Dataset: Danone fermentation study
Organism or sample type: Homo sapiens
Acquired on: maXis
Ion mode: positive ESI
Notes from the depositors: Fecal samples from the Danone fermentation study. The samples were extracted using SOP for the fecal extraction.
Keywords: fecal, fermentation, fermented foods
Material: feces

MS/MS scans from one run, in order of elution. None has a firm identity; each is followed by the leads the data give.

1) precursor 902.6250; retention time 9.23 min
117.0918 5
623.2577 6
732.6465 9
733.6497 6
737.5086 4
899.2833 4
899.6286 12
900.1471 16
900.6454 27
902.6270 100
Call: Fragments with one fitting formula: 117.0918 C6H13O2+.

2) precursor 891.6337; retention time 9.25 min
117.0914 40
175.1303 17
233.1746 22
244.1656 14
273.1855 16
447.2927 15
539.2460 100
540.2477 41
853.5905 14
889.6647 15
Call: Fragments with one fitting formula: 117.0914 C6H13O2+.

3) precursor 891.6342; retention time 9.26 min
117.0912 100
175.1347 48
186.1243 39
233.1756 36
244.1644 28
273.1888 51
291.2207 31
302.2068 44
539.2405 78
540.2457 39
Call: Fragments with one fitting formula: 117.0912 C6H13O2+.

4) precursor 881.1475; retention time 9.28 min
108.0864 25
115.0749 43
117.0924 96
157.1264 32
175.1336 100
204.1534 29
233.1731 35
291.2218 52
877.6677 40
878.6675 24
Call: No confident match or formula.

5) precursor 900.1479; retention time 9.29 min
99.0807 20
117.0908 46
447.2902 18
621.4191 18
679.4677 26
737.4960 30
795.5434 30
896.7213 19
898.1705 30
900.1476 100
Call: Fragments with one fitting formula: 99.0807 C6H11O+.

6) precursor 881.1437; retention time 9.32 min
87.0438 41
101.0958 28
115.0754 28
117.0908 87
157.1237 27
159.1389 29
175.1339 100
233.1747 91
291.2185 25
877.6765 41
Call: Fragments with one fitting formula: 115.0754 C6H11O2+, 87.0438 C4H7O2+.

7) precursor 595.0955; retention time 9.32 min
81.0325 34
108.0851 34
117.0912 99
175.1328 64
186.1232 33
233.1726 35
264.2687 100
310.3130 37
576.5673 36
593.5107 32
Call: Fragments with one fitting formula: 117.0912 C6H13O2+.

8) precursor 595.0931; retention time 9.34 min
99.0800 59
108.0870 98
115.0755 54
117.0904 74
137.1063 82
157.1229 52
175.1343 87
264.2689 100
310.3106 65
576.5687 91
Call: Fragments with one fitting formula: 157.1229 C9H17O2+, 137.1063 C8H13N2+, 115.0755 C6H11O2+.

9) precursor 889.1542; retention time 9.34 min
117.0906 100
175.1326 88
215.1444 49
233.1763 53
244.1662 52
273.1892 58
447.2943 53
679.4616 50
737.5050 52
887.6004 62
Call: No confident match or formula.

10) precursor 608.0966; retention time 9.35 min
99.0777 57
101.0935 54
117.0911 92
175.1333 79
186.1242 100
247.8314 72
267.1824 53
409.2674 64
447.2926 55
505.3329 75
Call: Fragments with one fitting formula: 117.0911 C6H13O2+.

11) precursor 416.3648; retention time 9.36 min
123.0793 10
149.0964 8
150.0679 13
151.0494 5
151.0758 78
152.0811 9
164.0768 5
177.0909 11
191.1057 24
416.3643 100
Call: Fragments with one fitting formula: 151.0758 C9H11O2+, 149.0964 C10H13O+. Formula candidates: C24H51NO2P+ (43% of fragment height).

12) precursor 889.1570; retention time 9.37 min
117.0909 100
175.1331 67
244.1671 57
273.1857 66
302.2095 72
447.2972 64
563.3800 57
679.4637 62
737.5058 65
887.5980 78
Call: Fragments with one fitting formula: 117.0909 C6H13O2+.

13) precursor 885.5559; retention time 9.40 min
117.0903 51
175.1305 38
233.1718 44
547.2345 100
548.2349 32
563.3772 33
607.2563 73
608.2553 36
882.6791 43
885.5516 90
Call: Likely formula C55H72N4O6 ([M+H]+, ion C55H73N4O6+). This scan alone may not settle the call. (p = 0.73).
Possible structures for C55H72N4O6 [M+H]+ (probability): Pheophytin-b, C=Cc1c(C)c2cc3nc(c4c5[nH]c(cc6nc(cc1[nH]2)C(C=O)=C6CC)c(C)c5C(=O)C4C(=O)OC)C(CCC(=O)OCC=C(C)CCCC(C)CCCC(C)CCCC(C)C)C3C: 0.15 | C=CC1=C(C)c2cc3[nH]c(c4c5nc(cc6[nH]c(cc1n2)c(C=O)c6CC)C(C)=C5C(=O)C4C(=O)OC)C(CCC(=O)OCC=C(C)CCCC(C)CCCC(C)CCCC(C)C)C3C: 0.08 | CCC1=C(C)c2cc3[nH]c(cc4nc(c5c6[nH]c(cc1n2)c(C)c6C(O)=C5C(=O)OC)C(CCC(=O)OCC=C(C)CCCC(C)CCCC(C)CCCC(C)C)=C4C)c(C)c3C(C)=O: 0.03 | something else: 0.74
Assigned peaks: 885.5516: C55H73N4O6+ precursor | 607.2563: C35H35N4O6+ | 563.3772: C30H51N4O6+ | 547.2345: C33H31N4O4+ | 117.0903: C6H13O2+

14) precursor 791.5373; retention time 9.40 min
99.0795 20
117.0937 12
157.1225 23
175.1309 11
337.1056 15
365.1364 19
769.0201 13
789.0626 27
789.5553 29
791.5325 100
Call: Fragments with one fitting formula: 157.1225 C9H17O2+.

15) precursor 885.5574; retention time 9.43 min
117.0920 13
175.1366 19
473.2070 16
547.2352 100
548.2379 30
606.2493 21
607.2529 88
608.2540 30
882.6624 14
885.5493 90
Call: Likely formula C55H72N4O6 ([M+H]+, ion C55H73N4O6+). Likely class: Tetrapyrroles and derivatives. (p = 0.82).
Possible structures for C55H72N4O6 [M+H]+ (probability): C=CC1=C(C)C2=NC1=CC1=NC(=C(CC)C1=CO)C=c1[nH]c3c(c1C)C(=O)C(C(=O)OC)C=3C1=NC(=C2)C(C)C1CCC(=O)OCC=C(C)CCCC(C)CCCC(C)CCCC(C)C: 0.30 | C=CC1=C(C)C2=NC1=CC1=NC(=CC3=NC4=C(C5=NC(=C2)C(C)C5CCC(=O)OCC=C(C)CCCC(C)CCCC(C)CCCC(C)C)C(O)(C(=O)OC)C(=O)C4=C3C)C(CC)=C1C: 0.07 | C=CC1=C2C=C3N=C(C=c4[nH]c5c(c4C)C(=O)C(C(=O)OC)C=5C4=NC(=CC(=N2)C1=CO)C(C)C4CCC(=O)OCC=C(C)CCCC(C)CCCC(C)CCCC(C)C)C(CC)=C3C: 0.04 | something else: 0.59
Assigned peaks: 885.5493: C55H73N4O6+ precursor | 607.2529: C35H35N4O6+ | 606.2493: C35H34N4O6+• | 547.2352: C33H31N4O4+ | 473.2070: C28H29N2O5+

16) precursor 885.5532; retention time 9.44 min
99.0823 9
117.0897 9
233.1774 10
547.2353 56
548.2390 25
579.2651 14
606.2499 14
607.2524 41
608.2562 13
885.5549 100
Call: Tentative composition C55H73N4O6+. (p = 0.65).
Possible structures for C55H72N4O6 [M+H]+ (probability): Pheophytin-b, C=Cc1c(C)c2cc3nc(c4c5[nH]c(cc6nc(cc1[nH]2)C(C=O)=C6CC)c(C)c5C(=O)C4C(=O)OC)C(CCC(=O)OCC=C(C)CCCC(C)CCCC(C)CCCC(C)C)C3C: 0.21 | C=CC1=C(C)c2cc3[nH]c(c4c5nc(cc6[nH]c(cc1n2)c(C=O)c6CC)C(C)=C5C(=O)C4C(=O)OC)C(CCC(=O)OCC=C(C)CCCC(C)CCCC(C)CCCC(C)C)C3C: 0.08 | CCC1=C(C)c2cc3[nH]c(cc4nc(c5c6[nH]c(cc1n2)c(C)c6C(O)=C5C(=O)OC)C(CCC(=O)OCC=C(C)CCCC(C)CCCC(C)CCCC(C)C)=C4C)c(C)c3C(C)=O: 0.04 | CCC1=C(C)c2cc3[nH]c(cc4nc(c5c6[nH]c(cc1n2)c(C)c6C(=O)C=5C(=O)OC)C(CCC(=O)OCC=C(C)CCCC(C)CCCC(C)CCCC(C)C)=C4C)c(C)c3=C(C)O: 0.03 | something else: 0.64
Assigned peaks: 885.5549: C55H73N4O6+ precursor | 607.2524: C35H35N4O6+ | 606.2499: C35H34N4O6+• | 547.2353: C33H31N4O4+ | 233.1774: C15H23NO+•

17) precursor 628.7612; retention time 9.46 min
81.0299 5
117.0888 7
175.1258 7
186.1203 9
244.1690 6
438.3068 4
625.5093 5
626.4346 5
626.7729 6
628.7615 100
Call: Reads as inorganic or metal-containing ion. This scan alone may not settle the call. (p = 0.77)

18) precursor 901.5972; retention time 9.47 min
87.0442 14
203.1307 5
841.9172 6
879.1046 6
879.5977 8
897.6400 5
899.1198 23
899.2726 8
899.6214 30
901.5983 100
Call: Fragments with one fitting formula: 87.0442 C4H7O2+.

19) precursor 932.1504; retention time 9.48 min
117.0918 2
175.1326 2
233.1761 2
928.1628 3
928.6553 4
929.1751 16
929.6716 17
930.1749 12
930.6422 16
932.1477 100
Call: Fragments with one fitting formula: 117.0918 C6H13O2+.

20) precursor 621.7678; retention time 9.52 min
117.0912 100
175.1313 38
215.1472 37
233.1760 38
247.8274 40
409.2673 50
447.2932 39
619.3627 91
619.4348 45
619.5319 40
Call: Fragments with one fitting formula: 117.0912 C6H13O2+.

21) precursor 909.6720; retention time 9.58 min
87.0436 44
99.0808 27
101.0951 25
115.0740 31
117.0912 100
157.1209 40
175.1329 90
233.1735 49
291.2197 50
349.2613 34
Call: Fragments with one fitting formula: 117.0912 C6H13O2+, 99.0808 C6H11O+, 87.0436 C4H7O2+.

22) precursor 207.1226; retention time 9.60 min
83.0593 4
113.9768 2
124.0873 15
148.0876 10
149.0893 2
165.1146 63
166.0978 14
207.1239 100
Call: Likely formula C10H14N4O ([M+H]+, ion C10H15N4O+).

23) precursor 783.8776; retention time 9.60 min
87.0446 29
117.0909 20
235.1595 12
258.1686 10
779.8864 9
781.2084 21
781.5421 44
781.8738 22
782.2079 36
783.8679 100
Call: Fragments with one fitting formula: 117.0909 C6H13O2+, 87.0446 C4H7O2+.

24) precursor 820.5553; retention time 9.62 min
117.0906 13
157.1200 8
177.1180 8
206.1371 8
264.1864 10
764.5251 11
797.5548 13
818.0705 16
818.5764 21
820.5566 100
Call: No annotation.

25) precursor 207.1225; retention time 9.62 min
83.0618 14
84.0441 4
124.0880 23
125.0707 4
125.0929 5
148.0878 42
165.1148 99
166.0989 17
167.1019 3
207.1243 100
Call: Likely formula C10H14N4O ([M+H]+, ion C10H15N4O+).

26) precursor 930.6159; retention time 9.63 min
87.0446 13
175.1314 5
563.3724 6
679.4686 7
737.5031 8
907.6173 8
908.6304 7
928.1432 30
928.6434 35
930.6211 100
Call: Fragments with one fitting formula: 87.0446 C4H7O2+.

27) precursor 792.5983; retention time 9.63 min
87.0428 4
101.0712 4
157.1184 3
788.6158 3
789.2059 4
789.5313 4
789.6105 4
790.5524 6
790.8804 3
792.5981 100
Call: The ion is C44H83NNaO9+. This ion alone may not settle the call.

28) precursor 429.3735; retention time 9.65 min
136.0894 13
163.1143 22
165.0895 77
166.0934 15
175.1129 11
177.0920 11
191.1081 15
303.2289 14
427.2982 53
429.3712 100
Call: The ion is C29H49O2+. This scan alone may not settle the call.

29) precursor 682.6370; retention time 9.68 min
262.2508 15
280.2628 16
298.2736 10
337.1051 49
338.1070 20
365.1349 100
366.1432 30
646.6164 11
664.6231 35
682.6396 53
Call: Neutral losses: H2O to 664.6231, 2 H2O to 646.6164.

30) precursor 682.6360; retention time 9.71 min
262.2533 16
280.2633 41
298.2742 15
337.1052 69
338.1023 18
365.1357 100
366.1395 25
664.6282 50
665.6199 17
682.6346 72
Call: The ion is C42H84NO5+.

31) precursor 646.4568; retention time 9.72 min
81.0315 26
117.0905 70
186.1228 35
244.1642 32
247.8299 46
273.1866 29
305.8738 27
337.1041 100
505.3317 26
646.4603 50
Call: Not annotated.

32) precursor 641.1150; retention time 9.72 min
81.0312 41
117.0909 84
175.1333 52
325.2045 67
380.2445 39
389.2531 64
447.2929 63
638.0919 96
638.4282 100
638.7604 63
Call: Tentative composition C30H25O16+. This scan alone may not settle the call. Some main peaks are unassigned, so the spectrum may be mixed.

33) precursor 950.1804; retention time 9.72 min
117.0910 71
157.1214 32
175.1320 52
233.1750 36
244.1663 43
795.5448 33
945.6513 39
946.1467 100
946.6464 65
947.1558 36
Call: Fragments with one fitting formula: 117.0910 C6H13O2+.

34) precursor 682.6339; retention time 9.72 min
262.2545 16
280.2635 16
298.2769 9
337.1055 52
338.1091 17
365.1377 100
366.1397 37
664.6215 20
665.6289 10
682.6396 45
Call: The ion is C42H84NO5+.
